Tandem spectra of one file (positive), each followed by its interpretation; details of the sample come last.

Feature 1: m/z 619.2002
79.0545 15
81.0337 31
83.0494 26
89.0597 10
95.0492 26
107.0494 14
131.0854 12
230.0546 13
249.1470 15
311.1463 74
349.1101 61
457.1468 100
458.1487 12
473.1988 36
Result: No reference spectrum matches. No formula scored well. By mass alone: 131.0854 C10H11+, 107.0494 C7H7O+, 95.0492 C6H7O+, 89.0597 C4H9O2+, 83.0494 C5H7O+, 81.0337 C5H5O+, 79.0545 C6H7+. Eluted at 3.0 min.

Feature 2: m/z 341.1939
95.0492 3 C6H7O+
137.0595 4 C8H9O2+
170.0925 3
225.1101 57 C10H18NaO4+
226.1140 3
237.0286 3
239.1256 3 C11H20NaO4+
267.1204 5 C12H20NaO5+
267.1567 49 C13H24NaO4+
283.1509 11 C13H24NaO5+
323.1471 2
323.1824 6 C16H28NaO5+
341.1935 100 precursor
Result: Ion C16H30NaO6+, likely [M+Na]+ of C16H30O6; structure open. Eluted at 3.0 min.

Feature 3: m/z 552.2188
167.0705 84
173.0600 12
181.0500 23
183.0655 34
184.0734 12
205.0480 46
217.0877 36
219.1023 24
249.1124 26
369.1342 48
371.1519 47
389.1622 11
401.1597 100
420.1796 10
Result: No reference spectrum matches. No formula scored well. Eluted at 3.0 min.

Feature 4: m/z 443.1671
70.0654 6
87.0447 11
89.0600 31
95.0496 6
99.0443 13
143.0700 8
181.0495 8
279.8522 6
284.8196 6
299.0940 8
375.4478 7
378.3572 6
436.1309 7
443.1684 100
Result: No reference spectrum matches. No formula scored well. By mass alone: 143.0700 C7H11O3+, 99.0443 C5H7O2+, 95.0496 C6H7O+, 89.0600 C4H9O2+, 87.0447 C4H7O2+, 70.0654 C4H8N+. Eluted at 3.0 min.

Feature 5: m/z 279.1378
81.0701 13 C6H9+
103.0542 12 C8H7+
107.0493 43 C7H7O+
109.0650 14 C7H9O+
117.0699 13 C9H9+
131.0494 78 C9H7O+
132.0573 50 C9H8O+•
133.0654 22 C9H9O+
135.0808 15 C9H11O+
199.0759 23 C13H11O2+
211.0757 44 C14H11O2+
225.0914 38 C15H13O2+
237.0914 67 C16H13O2+
279.1394 100 precursor
Result: Ion C19H19O2+, likely [M+H]+ of C19H18O2; structure open. Eluted at 3.0 min.
Chance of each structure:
- Oc1ccc2cc1Oc1ccc(cc1)CCC=CC=CC2 as [M+H]+ 26%
- Oc1ccc2cc1Oc1ccc(cc1)CCC=CC(O)CC2 as [M+H-H2O]+ 4%
- not listed 70%

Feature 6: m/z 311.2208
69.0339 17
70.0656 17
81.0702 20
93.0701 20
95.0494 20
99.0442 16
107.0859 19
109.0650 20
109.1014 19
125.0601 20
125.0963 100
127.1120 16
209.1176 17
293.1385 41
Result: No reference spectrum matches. No formula scored well. By mass alone: 127.1120 C8H15O+, 125.0963 C8H13O+, 125.0601 C7H9O2+, 109.1014 C8H13+, 109.0650 C7H9O+, 107.0859 C8H11+, 99.0442 C5H7O2+, 95.0494 C6H7O+, 93.0701 C7H9+, 81.0702 C6H9+, 70.0656 C4H8N+, 69.0339 C4H5O+. Eluted at 3.0 min.

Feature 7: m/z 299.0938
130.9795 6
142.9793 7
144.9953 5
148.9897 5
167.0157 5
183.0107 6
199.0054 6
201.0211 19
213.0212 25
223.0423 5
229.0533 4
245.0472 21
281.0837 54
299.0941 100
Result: Likely iron adduct ion: FeC13H23O4+. Eluted at 3.1 min.

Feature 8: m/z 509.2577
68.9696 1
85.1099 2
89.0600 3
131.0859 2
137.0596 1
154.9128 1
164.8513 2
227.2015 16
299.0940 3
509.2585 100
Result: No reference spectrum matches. No formula scored well. By mass alone: 131.0859 C10H11+, 89.0600 C4H9O2+. Eluted at 3.1 min.

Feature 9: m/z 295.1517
69.0339 8 C4H5O+
71.0495 10 C4H7O+
95.0857 11 C7H11+
121.1013 10 C9H13+
125.0599 26 C7H9O2+
127.1119 22 C8H15O+
155.1071 7 C9H15O2+
163.0758 7
163.1121 13 C11H15O+
181.1223 8 C11H17O2+
191.1070 15 C12H15O2+
209.1175 83 C12H17O3+
251.1618 10 C13H24NaO3+
295.1518 100 precursor
Result: Tentative composition C14H24NaO5+. This spectrum alone may not be enough to confirm it. Eluted at 3.1 min.

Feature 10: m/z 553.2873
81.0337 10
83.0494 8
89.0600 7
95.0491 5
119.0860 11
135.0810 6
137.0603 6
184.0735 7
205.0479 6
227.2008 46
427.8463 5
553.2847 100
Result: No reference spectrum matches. Ranked ion formulas (unconfirmed): C29H42N2NaO7+ 0.32. By mass alone: 137.0603 C8H9O2+, 135.0810 C9H11O+, 119.0860 C9H11+, 95.0491 C6H7O+, 89.0600 C4H9O2+, 83.0494 C5H7O+, 81.0337 C5H5O+. Eluted at 3.2 min.

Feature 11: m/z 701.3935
67.0547 3 C5H7+
79.0545 6 C6H7+
81.0338 13 C5H5O+
81.0701 4 C6H9+
83.0494 9 C5H7O+
91.0545 6 C7H7+
93.0702 4 C7H9+
95.0492 6 C6H7O+
95.0856 4 C7H11+
105.0701 5 C8H9+
119.0858 4 C9H11+
125.0602 4 C7H9O2+
131.0856 4 C10H11+
701.3945 100 precursor
Result: [M+Na]+ of C30H62O16; a weak lead is HO-PEG15-OH, OCCOCCOCCOCCOCCOCCOCCOCCOCCOCCOCCOCCOCCOCCOCCO or something close to it. Another ion of the same compound would help confirm this. Eluted at 3.2 min.

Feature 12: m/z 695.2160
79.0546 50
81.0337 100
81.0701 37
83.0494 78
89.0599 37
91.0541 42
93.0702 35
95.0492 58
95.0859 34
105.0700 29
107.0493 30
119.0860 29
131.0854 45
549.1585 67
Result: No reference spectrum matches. Ranked ion formulas (unconfirmed): C30H40NaO17+ 0.29. Precursor loses C6H10O4 to 549.1585. By mass alone: 131.0854 C10H11+, 119.0860 C9H11+, 107.0493 C7H7O+, 105.0700 C8H9+, 95.0859 C7H11+, 95.0492 C6H7O+, 93.0702 C7H9+, 91.0541 C7H7+, 89.0599 C4H9O2+, 83.0494 C5H7O+, 81.0701 C6H9+, 81.0337 C5H5O+, 79.0546 C6H7+. Eluted at 3.2 min.

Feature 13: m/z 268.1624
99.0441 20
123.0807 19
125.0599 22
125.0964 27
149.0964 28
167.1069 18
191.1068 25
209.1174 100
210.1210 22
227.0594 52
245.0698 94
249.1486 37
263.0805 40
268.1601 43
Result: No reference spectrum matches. No formula scored well. By mass alone: 125.0964 C8H13O+, 99.0441 C5H7O2+. Eluted at 3.2 min.

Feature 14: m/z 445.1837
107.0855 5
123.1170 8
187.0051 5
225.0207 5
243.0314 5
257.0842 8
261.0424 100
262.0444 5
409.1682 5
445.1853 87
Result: Tentative composition C22H30NaO8+. Another ion of the same compound would help confirm this. Much of the strong signal is not assigned to this ion. Eluted at 3.2 min.

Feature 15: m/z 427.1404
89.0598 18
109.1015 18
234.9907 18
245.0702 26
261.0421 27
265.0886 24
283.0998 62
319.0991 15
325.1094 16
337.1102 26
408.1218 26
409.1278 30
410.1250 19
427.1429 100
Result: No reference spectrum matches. No formula scored well. Precursor loses C6H10O5 to 265.0886. By mass alone: 109.1015 C8H13+, 89.0598 C4H9O2+. Eluted at 3.2 min.

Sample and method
Acquired on: Q Exactive
This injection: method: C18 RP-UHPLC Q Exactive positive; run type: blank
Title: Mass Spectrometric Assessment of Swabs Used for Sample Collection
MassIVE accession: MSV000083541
